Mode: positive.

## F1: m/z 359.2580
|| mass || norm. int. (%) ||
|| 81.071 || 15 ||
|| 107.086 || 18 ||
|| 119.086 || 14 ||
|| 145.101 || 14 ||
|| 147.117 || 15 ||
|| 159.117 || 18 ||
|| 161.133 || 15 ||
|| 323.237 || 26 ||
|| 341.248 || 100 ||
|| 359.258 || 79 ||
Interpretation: Likely Norcholic acid, CC(CC(=O)O)C1CCC2C3C(O)CC4CC(O)CCC4(C)C3CC(O)C12C or a close isomer (C23H38O5, [M+H-2H2O]+). Class: Steroids and steroid derivatives. Observed at 517 s.
Ranked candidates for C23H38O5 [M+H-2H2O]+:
0.37 Norcholic acid, CC(CC(=O)O)C1CCC2C3C(O)CC4CC(O)CCC4(C)C3CC(O)C12C
0.05 Noravicholic acid, CC(CC(=O)O)C1C(O)CC2C3C(O)CC4CC(O)CCC4(C)C3CCC21C
0.58 not listed
Peaks:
81.071 = C6H9+
107.086 = C8H11+
119.086 = C9H11+
145.101 = C11H13+
147.117 = C11H15+
159.117 = C12H15+
161.133 = C12H17+ loss of C11H18O3
341.248 = C23H33O2+ loss of H2O
359.258 = precursor

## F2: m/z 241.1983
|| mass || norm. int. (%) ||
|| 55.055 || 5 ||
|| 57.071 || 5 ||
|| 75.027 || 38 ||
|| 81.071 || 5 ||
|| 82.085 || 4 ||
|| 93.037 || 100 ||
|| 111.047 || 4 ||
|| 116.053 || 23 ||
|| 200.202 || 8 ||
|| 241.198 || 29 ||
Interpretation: Unassigned. Observed at 522 s.

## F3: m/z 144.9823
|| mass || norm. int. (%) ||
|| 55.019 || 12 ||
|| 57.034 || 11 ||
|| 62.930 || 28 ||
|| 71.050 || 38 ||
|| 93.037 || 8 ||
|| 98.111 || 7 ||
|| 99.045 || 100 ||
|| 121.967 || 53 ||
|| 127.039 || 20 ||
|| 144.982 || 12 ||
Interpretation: Likely inorganic or metal-containing ion. This scan alone may not settle the call. Observed at 571 s.

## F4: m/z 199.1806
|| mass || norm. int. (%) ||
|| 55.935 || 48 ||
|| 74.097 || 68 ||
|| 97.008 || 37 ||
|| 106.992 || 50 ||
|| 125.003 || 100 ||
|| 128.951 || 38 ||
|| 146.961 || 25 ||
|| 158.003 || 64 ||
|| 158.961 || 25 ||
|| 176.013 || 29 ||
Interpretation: Best ion formula, uncertain: C11H23N2O+. This spectrum alone may not be enough to confirm it. Some main peaks are unassigned, so the spectrum may be mixed. Observed at 682 s.

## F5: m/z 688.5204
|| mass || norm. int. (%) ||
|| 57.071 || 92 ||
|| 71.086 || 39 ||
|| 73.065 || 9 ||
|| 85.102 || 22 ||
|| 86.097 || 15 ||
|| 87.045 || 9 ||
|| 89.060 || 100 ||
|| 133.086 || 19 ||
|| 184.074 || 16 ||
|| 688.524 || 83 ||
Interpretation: [M+NH4]+ of C34H70O12; a weak lead is CCCCCCCCCCCCOCCOCCOCCOCCOCCOCCOCCOCCOCCOCCOCCO or something close to it. Observed at 756 s.
Ranked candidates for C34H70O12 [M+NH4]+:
0.55 CCCCCCCCCCCCOCCOCCOCCOCCOCCOCCOCCOCCOCCOCCOCCO
0.45 not listed
Peaks:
57.071 = C4H9+
71.086 = C5H11+
73.065 = C4H9O+
85.102 = C6H13+
87.045 = C4H7O2+
89.060 = C4H9O2+
133.086 = C6H13O3+
184.074 = C9H12O4+•
688.524 = precursor

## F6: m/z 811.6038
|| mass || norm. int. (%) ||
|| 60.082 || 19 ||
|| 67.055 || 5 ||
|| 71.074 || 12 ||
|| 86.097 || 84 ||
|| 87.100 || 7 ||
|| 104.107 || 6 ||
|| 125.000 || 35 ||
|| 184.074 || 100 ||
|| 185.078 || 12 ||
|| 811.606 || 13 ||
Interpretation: Likely the lipid PC 38:4 (C46H84NO8P, [M+H]+). The selected precursor is its M+1 isotope peak. Observed at 828 s.

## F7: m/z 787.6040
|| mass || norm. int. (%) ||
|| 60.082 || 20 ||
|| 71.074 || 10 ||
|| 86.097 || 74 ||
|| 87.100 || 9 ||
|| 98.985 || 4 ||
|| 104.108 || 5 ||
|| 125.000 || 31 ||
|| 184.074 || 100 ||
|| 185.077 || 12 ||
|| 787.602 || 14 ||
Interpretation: Ion formula C44H85NO8P+; adduct and structure open. Class: Glycerophospholipids. The selected precursor is its M+1 isotope peak. Observed at 831 s.

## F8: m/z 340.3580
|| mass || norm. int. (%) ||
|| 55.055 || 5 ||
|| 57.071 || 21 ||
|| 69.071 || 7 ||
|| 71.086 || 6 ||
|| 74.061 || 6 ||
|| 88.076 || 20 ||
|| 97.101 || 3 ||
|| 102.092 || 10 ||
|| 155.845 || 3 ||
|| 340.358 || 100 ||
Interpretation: [M+H]+ of C22H45NO; a weak lead is Docosanamide, CCCCCCCCCCCCCCCCCCCCCC(N)=O or something close to it. Class: Fatty Acyls. Observed at 835 s.
Ranked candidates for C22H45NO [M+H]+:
0.63 Docosanamide, CCCCCCCCCCCCCCCCCCCCCC(N)=O
0.37 not listed
Peaks:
55.055 = C4H7+
57.071 = C4H9+
69.071 = C5H9+
71.086 = C5H11+
74.061 = C3H8NO+
88.076 = C4H10NO+
97.101 = C7H13+
102.092 = C5H12NO+
340.358 = precursor

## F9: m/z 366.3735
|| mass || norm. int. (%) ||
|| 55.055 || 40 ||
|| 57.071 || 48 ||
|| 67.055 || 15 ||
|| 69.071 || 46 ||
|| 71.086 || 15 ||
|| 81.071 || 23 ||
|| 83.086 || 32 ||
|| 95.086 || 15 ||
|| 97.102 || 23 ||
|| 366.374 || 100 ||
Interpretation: Likely formula C24H47NO ([M+H]+, ion C24H48NO+). Class: Fatty Acyls. Observed at 838 s.
Peaks:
55.055 = C4H7+
57.071 = C4H9+
67.055 = C5H7+
69.071 = C5H9+
71.086 = C5H11+
81.071 = C6H9+
83.086 = C6H11+
95.086 = C7H11+
97.102 = C7H13+
366.374 = precursor

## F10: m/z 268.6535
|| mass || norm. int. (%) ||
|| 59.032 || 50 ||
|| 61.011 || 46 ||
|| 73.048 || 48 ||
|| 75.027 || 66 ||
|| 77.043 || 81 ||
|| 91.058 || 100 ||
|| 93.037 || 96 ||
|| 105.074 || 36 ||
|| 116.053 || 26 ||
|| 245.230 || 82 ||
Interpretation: Not annotated. Observed at 844 s.

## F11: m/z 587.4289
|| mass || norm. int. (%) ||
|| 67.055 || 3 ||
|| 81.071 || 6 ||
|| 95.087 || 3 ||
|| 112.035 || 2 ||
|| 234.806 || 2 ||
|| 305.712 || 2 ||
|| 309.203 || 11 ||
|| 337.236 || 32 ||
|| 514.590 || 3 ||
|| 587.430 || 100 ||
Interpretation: Best ion formula, uncertain: C34H60NaO6+. Observed at 853 s.
Peaks:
67.055 = C5H7+
81.071 = C6H9+
95.087 = C7H11+
337.236 = C18H34NaO4+
587.430 = precursor

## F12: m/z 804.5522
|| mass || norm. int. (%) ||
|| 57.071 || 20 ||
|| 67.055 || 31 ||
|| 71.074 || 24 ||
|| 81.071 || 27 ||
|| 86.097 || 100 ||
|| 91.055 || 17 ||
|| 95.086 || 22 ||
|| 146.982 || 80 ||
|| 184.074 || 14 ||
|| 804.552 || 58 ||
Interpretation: Likely formula C44H80NO8P ([M+Na]+, ion C44H80NNaO8P+). Class: Glycerophospholipids. Observed at 868 s.
Peaks:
57.071 = C4H9+
67.055 = C5H7+
81.071 = C6H9+
86.097 = C5H12N+
91.055 = C7H7+
95.086 = C7H11+
146.982 = C2H5NaO4P+
804.552 = precursor

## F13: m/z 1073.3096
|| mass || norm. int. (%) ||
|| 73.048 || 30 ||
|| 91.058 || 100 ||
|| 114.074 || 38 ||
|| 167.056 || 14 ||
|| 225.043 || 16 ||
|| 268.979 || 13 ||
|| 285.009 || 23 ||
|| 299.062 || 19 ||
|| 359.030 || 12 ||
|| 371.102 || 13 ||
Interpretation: Likely siloxane background ion. This scan alone may not settle the call. Observed at 879 s.

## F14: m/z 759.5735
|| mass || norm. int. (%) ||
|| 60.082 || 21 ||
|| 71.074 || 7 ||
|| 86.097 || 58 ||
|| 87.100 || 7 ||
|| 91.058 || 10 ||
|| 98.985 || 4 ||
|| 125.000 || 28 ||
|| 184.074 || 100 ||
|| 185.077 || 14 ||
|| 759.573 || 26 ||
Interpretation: Likely the lipid PC 34:2 (C42H80NO8P, [M+H]+). The selected precursor is its M+1 isotope peak. Observed at 881 s.

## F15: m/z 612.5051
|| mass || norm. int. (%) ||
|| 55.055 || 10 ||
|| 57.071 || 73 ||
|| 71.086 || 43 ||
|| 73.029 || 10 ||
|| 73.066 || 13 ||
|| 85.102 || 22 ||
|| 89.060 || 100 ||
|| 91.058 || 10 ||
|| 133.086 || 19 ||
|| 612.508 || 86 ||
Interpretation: [M+NH4]+ of C32H66O9; a weak lead is CCCCCCCCCCCCOCCOCCOCCOCCOCCOCCOCCOCCOCCCC or something close to it. Observed at 894 s.
Ranked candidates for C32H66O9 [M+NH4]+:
0.64 CCCCCCCCCCCCOCCOCCOCCOCCOCCOCCOCCOCCOCCCC
0.04 CCCCCCCCCCCCCCCCOCCOCCOCCOCCOCCOCCOCCOCCO
0.32 not listed
Peaks:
55.055 = C4H7+
57.071 = C4H9+
71.086 = C5H11+
73.029 = C3H5O2+
73.066 = C4H9O+
85.102 = C6H13+
612.508 = precursor

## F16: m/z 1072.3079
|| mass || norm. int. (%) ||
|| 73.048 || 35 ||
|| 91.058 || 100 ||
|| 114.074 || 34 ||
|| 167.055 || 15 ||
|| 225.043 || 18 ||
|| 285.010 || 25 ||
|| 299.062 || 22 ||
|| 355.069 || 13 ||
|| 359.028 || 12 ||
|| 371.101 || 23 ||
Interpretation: Likely siloxane background ion. Observed at 895 s.

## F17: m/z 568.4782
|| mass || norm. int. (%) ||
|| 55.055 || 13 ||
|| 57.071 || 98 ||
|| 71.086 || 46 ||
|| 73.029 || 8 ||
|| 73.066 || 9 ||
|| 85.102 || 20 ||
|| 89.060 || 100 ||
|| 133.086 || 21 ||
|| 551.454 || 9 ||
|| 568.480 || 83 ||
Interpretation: [M+NH4]+ of C30H62O8; a weak lead is CCCCCCCCCCCCOCCOCCOCCOCCOCCOCCOCCOCCCC or something close to it. Class: Organooxygen compounds. Observed at 897 s.
Ranked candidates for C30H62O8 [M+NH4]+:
0.59 CCCCCCCCCCCCOCCOCCOCCOCCOCCOCCOCCOCCCC
0.41 not listed
Peaks:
55.055 = C4H7+
57.071 = C4H9+
71.086 = C5H11+
73.029 = C3H5O2+
73.066 = C4H9O+
85.102 = C6H13+
551.454 = C30H63O8+ loss of NH3
568.480 = precursor

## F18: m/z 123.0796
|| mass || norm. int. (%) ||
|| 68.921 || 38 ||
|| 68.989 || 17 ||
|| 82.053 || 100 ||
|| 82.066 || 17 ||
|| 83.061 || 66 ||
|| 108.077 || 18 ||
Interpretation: No annotation. Observed at 902 s.

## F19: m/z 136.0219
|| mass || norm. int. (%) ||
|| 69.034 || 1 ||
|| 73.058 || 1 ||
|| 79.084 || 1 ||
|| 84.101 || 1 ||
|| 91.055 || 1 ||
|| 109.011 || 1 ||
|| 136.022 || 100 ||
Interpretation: Best ion formula, uncertain: C7H6NS+. Observed at 928 s.

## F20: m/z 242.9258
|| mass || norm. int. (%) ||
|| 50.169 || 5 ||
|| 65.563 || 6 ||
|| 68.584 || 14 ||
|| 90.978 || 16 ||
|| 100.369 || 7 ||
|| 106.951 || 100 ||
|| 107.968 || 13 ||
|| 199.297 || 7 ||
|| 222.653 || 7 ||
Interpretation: Likely inorganic or metal-containing ion. Observed at 928 s.

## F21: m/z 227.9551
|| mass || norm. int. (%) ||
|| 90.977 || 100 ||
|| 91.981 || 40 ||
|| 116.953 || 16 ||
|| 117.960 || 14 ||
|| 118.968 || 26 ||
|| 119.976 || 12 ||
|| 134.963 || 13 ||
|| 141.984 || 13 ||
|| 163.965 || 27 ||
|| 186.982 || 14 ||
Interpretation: Likely inorganic or metal-containing ion. Observed at 928 s.

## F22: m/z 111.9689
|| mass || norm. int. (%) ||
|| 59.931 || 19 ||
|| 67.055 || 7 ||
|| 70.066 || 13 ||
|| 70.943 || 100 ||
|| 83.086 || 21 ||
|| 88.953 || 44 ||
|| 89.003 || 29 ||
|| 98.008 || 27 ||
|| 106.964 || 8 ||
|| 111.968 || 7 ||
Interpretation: Likely inorganic or metal-containing ion. This scan alone may not settle the call. Observed at 989 s.

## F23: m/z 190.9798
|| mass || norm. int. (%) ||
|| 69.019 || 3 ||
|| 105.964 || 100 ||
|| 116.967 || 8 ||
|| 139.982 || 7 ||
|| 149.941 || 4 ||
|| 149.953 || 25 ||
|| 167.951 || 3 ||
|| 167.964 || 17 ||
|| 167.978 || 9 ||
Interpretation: Likely inorganic or metal-containing ion. Observed at 1076 s.

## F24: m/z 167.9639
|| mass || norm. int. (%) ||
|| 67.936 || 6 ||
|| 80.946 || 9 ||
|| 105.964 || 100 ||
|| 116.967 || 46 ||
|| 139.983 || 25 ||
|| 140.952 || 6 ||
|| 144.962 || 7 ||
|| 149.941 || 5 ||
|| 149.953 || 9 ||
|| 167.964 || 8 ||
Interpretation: Likely inorganic or metal-containing ion. Observed at 1077 s.

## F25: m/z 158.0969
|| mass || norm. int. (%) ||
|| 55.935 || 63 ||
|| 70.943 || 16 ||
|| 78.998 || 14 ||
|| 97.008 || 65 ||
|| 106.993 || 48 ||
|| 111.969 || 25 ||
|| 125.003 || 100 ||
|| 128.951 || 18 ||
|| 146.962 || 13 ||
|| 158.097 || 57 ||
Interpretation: Not annotated. Observed at 1078 s.

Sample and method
Organism or sample type: Mus musculus
Acquired on: Q Exactive
Preparation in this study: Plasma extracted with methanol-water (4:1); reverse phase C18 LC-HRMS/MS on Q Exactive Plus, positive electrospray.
This injection: health: healthy; treatment: control diet; material: blood plasma; method: C18 positive, Q Exactive Plus; strain: C57Bl/6j; extract: methanol-water (4:1)
Study: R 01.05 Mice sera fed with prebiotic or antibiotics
